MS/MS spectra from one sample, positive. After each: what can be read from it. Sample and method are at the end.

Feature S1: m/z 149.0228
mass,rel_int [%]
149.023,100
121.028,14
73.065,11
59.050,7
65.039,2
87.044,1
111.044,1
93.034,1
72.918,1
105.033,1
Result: Composition C8H5O3+; not identified further. RT 735 s.

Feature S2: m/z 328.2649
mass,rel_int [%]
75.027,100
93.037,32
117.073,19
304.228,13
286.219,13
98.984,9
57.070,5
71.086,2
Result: Formula candidates: C19H38NOS+ 0.28. Neutral losses: C3H6 to 286.219. RT 731 s.

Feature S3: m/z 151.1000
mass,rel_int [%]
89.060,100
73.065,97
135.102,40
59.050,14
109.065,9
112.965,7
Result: Unassigned. RT 734 s.

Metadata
Listed for the study as a whole: Bacteria, Fungi
Mass spectrometer: Q Exactive Plus
Sample: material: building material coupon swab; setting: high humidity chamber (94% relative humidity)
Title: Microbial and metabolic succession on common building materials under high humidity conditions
Tags: metabolomics, built environment
Repository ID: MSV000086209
